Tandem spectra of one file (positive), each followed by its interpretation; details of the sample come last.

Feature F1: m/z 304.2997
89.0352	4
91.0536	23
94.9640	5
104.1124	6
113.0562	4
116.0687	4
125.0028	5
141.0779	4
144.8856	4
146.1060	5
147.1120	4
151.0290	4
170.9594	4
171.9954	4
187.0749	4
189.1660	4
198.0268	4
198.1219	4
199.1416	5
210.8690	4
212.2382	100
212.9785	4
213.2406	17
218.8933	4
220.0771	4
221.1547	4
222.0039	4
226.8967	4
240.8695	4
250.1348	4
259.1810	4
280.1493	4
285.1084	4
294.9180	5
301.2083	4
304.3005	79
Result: Tentatively Benzododecinium, CCCCCCCCCCCC[N+](C)(C)Cc1ccccc1 or a related isomer (C21H38N, [M]+). Likely class: Benzene and substituted derivatives. Estimated probability 0.58. Retention time: 8.6 min.
Fragment ions: 91.0536: C7H7+; 212.2382: C14H30N+ (loss of C7H8); 304.3005: C21H38N+ (precursor)
Ranked candidates for C21H38N [M]+: Benzododecinium, CCCCCCCCCCCC[N+](C)(C)Cc1ccccc1, p=0.58; benzyl-decyl-diethylazanium, CCCCCCCCCC[N+](CC)(CC)Cc1ccccc1, p=0.08; none of these, p=0.34

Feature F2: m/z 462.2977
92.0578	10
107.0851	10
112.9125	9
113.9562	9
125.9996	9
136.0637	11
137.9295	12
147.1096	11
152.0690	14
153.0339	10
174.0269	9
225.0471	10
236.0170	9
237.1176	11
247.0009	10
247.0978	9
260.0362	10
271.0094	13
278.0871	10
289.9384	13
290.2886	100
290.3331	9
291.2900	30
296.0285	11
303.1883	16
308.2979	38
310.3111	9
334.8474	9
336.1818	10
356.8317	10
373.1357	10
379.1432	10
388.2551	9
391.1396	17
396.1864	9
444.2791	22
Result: Ion formula probably C23H45NO6P+. A better scan would help confirm this. Retention time: 8.7 min.

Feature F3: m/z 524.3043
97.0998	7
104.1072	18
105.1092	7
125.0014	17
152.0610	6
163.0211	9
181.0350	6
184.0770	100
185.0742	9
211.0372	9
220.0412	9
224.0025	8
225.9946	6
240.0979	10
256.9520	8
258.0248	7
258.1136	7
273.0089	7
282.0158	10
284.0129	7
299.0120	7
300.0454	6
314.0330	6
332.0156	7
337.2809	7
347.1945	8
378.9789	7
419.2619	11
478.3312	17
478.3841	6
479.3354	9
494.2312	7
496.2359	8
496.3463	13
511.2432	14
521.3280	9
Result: Low-mass fragments fit 104.1072 C5H14NO+, 97.0998 C7H13+. Possible markers: 104.1072 (choline). Retention time: 8.8 min.

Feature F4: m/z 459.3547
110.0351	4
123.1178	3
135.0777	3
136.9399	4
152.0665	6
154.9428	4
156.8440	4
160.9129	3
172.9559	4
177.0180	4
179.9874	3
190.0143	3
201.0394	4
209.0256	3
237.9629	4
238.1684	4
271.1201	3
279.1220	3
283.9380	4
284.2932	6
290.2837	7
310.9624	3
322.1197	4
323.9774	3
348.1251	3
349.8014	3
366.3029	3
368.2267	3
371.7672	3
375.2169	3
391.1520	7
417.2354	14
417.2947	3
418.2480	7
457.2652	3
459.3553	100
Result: Low-mass fragments fit 123.1178 C9H15+. Retention time: 8.9 min.

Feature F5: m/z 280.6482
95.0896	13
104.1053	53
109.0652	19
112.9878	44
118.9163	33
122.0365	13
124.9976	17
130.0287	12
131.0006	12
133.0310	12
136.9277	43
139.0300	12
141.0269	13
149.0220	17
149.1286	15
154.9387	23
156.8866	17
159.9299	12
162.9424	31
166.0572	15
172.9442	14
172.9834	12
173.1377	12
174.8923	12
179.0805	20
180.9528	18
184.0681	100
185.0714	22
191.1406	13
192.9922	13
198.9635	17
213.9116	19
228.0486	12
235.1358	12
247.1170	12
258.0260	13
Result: Reads as inorganic or metal-containing ion. A better scan would help confirm this. Estimated probability 0.70. Retention time: 9.0 min.

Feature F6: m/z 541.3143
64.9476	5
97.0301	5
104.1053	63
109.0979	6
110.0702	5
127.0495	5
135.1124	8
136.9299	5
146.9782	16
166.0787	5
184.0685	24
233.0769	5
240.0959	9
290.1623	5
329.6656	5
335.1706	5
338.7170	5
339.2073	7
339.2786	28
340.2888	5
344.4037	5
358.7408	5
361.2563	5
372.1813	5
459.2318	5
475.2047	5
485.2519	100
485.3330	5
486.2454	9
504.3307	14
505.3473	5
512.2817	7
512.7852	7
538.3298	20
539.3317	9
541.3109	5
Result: Mass differences fit C4H8 to 485.2519. Low-mass fragments fit 104.1053 C5H14NO+. Possible markers: 104.1053 (choline). Retention time: 9.1 min.

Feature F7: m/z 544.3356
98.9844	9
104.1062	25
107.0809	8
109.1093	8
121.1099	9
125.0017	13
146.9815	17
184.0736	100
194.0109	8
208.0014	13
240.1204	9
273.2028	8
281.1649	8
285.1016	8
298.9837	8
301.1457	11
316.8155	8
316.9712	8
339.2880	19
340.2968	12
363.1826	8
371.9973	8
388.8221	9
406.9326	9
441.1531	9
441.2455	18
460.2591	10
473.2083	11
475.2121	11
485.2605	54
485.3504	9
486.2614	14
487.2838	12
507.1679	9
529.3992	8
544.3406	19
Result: Ion formula probably C26H52NNaO7P+. Likely class: Glycerophospholipids. Estimated probability 0.81. Retention time: 9.1 min.
Fragment ions: 104.1062: C5H14NO+; 146.9815: C2H5NaO4P+; 485.2605: C23H43NaO7P+ (loss of C3H9N); 544.3406: C26H52NNaO7P+ (precursor)

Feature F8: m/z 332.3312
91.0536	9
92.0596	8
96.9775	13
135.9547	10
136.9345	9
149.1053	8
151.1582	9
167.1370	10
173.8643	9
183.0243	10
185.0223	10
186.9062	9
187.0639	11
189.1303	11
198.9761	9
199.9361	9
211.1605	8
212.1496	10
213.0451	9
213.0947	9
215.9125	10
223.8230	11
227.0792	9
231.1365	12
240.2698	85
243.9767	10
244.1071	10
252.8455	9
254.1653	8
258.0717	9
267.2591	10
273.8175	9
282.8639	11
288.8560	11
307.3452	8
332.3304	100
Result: Tentatively Benzyl-dimethyl-tetradecylammonium, CCCCCCCCCCCCCC[N+](C)(C)Cc1ccccc1 or a related isomer (C23H42N, [M]+). Retention time: 9.5 min.

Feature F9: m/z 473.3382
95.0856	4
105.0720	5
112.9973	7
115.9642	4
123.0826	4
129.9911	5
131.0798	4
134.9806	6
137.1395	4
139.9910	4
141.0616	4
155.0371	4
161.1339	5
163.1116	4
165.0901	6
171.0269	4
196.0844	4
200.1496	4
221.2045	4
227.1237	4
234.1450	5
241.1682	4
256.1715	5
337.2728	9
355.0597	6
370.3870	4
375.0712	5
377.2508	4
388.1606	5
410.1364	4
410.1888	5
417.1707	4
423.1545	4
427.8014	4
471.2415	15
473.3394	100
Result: Low-mass fragments fit 131.0798 C5H11N2O2+, 95.0856 C7H11+. Retention time: 9.8 min.

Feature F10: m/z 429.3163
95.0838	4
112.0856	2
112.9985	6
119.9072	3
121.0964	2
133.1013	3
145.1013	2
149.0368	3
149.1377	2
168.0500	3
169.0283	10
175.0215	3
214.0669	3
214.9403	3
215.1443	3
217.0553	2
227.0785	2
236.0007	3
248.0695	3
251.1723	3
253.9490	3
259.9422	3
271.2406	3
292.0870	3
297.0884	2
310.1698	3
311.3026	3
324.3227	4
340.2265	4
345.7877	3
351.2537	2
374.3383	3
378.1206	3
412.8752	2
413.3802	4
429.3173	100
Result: Low-mass fragments fit 145.1013 C11H13+, 133.1013 C10H13+. Retention time: 9.8 min.

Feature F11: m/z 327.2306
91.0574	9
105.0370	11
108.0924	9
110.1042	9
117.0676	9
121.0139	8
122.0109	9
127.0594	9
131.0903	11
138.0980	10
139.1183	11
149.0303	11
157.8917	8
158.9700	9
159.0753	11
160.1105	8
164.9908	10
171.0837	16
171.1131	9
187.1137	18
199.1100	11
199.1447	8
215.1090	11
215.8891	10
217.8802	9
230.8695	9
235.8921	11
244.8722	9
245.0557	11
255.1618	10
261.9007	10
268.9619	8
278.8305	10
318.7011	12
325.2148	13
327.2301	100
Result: Ion formula probably C20H32NaO2+. This ion alone may not settle the call. Much of the strong signal is not assigned to this ion. Retention time: 9.9 min.

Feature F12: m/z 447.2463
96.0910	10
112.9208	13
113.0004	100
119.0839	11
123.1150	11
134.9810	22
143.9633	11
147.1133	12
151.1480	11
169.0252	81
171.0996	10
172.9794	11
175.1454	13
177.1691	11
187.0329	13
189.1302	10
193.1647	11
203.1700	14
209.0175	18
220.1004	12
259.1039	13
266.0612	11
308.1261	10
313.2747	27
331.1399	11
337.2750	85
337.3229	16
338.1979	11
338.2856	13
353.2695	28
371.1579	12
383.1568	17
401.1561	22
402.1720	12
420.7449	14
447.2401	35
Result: Ion formula probably C20H41NaO7P+. This spectrum alone may not be enough to confirm it. Retention time: 10.0 min.

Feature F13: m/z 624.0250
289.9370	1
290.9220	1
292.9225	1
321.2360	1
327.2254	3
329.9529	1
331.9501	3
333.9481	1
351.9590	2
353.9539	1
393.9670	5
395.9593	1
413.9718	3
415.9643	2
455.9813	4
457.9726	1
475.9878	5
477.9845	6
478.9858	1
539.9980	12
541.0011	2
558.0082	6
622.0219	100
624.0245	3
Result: Reads as inorganic or metal-containing ion. A better scan would help confirm this. Estimated probability 0.74. Retention time: 10.2 min.

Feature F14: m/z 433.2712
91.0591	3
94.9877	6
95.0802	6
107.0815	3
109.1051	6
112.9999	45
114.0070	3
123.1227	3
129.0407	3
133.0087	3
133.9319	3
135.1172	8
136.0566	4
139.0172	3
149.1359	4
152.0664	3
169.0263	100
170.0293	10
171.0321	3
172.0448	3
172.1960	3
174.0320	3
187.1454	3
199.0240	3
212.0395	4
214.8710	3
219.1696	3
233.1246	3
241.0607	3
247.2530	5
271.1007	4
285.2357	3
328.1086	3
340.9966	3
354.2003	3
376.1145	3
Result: Ion formula probably C22H42O6P+. Estimated probability 0.80. Retention time: 10.3 min.
Fragment ions: 94.9877: CH4O3P+; 112.9999: CH6O4P+; 135.1172: C10H15+; 169.0263: C4H10O5P+

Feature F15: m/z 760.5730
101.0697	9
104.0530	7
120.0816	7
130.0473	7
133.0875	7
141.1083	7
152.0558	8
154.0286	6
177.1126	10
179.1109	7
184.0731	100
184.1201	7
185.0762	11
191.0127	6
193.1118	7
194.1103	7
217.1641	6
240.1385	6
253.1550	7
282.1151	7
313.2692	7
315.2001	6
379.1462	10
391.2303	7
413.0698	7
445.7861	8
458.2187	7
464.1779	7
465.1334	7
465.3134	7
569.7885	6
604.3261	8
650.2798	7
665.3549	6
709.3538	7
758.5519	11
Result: Low-mass fragments fit 120.0816 C8H10N+, 101.0697 C4H9N2O+. Retention time: 10.5 min.

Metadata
Organism or sample type: Homo sapiens
Acquired on: maXis
Study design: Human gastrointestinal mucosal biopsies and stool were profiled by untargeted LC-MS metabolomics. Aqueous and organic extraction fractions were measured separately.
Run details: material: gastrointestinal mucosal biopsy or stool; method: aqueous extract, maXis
Project: Human dataset
Accession: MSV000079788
